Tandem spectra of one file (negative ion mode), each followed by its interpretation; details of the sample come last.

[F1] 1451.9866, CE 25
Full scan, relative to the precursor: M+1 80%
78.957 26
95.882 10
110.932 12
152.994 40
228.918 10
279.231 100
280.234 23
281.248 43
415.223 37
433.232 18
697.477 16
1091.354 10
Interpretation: Ion formula probably C81H145O17P2-. Confidence 0.66. Retention time: 16.1 min.
Peak formulas, by exact mass: 152.994 C3H6O5P-; 279.231 C18H31O2-; 415.223 C21H36O6P-; 433.232 C21H38O7P-

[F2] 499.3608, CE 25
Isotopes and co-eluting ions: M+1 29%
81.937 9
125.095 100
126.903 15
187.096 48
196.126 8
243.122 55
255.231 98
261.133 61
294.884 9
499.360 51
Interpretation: Ion formula C28H51O7-; adduct and structure open. Likely class: Glycerolipids. Confidence 1.00. Retention time: 16.1 min.
Peak formulas, by exact mass: 187.096 C9H15O4-; 243.122 C12H19O5-; 255.231 C16H31O2-; 261.133 C12H21O6-; 499.360 C28H51O7- (precursor)

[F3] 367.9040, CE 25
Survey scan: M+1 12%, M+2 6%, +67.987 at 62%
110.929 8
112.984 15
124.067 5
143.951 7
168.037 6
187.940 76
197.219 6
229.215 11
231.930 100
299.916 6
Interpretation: Reads as inorganic or metal-containing ion. Confidence 0.80. Retention time: 16.1 min.

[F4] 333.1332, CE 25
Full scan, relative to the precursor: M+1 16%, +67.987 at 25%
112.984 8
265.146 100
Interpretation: Ion formula probably C13H26NaO6S-. This ion alone may not settle the call. Confidence 0.53. Retention time: 16.1 min.
Peak formulas, by exact mass: 112.984 C2H2NaO4-; 265.146 C12H25O4S- (loss of CHNaO2)

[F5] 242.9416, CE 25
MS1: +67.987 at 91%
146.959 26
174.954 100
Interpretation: Reads as inorganic or metal-containing ion. Confidence 0.80. Retention time: 16.1 min.

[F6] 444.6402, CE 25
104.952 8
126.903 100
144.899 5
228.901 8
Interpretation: Reads as inorganic or metal-containing ion. This scan alone may not settle the call. Confidence 0.78. Retention time: 16.1 min.

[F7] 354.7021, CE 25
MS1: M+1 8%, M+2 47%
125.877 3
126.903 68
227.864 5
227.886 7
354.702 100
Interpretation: Reads as inorganic or metal-containing ion. This scan alone may not settle the call. Confidence 0.78. Retention time: 16.1 min.

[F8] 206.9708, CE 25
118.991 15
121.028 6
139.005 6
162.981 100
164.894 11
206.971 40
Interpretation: Reads as inorganic or metal-containing ion. This scan alone may not settle the call. Confidence 0.78. Retention time: 16.1 min.

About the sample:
Organism or sample type: Mus musculus
Acquired on: Thermo Q Exactive Plus Orbitrap
Material: liver
Method: negative mode, reversed phase C18
Genotype: LBP overexpression knock-in (LBP KI/KI)
Time: 16 weeks
Treatment: high-fat diet
Sample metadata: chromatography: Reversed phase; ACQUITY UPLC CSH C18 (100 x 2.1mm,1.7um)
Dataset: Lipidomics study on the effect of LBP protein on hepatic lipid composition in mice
